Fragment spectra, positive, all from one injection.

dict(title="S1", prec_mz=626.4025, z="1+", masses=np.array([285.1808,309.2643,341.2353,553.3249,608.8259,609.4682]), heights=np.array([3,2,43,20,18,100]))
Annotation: Ion formula C37H56NO7+; adduct and structure open. A better scan would help confirm this. Some main peaks are unassigned, so the spectrum may be mixed. It comes off at 1358 s.

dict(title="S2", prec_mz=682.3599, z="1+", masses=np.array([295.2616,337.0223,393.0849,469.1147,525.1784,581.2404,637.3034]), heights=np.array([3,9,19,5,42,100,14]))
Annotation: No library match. Ranked ion formulas (unconfirmed): C29H57NNaO15+ (score 0.12, explains 100%). Losses from the precursor: C2H7N to 637.3034. It comes off at 1325 s.

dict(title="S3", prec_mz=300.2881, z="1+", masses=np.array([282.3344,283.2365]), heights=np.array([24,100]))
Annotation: Ion formula C18H38NO2+; adduct and structure open. Some main peaks are unassigned, so the spectrum may be mixed. It comes off at 1337 s.

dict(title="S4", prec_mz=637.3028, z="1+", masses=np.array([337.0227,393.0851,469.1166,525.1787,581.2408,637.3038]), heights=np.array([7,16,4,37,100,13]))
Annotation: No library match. Ranked ion formulas (unconfirmed): C29H49O15+ (score 0.77, explains 92%). Top candidate: [M+H]+ of C29H48O15. Assuming C29H49O15+: fragment formulas: 581.2408 C25H41O15+, 525.1787 C21H33O15+, 469.1166 C17H25O15+, 393.0851 C11H21O15+, 337.0227 C7H13O15+. Losses from the precursor: C4H8 to 581.2408. It comes off at 1357 s.

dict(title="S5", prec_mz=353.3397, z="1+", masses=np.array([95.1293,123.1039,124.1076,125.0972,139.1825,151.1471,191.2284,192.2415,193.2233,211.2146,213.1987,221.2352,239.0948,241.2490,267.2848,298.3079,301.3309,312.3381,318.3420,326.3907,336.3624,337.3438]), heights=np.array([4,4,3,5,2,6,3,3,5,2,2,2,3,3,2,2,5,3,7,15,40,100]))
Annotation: Tentative composition C23H45O2+. It comes off at 1346 s.

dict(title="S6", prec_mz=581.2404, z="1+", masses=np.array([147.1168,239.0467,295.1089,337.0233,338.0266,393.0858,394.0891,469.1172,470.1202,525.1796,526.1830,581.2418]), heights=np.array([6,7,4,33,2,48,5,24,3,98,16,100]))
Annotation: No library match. No formula scored well. Losses from the precursor: C4H8 to 525.1796. Fragments with one fitting formula: 147.1168 C11H15+. It comes off at 1324 s.

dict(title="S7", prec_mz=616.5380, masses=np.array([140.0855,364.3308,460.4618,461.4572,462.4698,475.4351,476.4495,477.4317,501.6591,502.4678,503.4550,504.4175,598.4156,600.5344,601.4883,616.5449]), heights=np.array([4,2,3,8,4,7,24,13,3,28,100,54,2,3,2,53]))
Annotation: Reads as inorganic or metal-containing ion. A better scan would help confirm this. It comes off at 1329 s.

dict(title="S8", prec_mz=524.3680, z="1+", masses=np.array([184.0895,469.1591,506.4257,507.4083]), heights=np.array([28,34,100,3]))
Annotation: Tentative composition C26H55NO7P+. A better scan would help confirm this. Some main peaks are unassigned, so the spectrum may be mixed. It comes off at 1322 s.

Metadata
Sample origin: Homo sapiens
Instrument: LTQ Orbitrap Velos
Sample metadata: method: lipidomics, positive mode, HSS T3 column, LTQ Orbitrap Velos; extract: MPLEx chloroform phase (lipids); material: primary human microvascular endothelial cells; treatment: icMERS-CoV infection; time: 12 h
Dataset: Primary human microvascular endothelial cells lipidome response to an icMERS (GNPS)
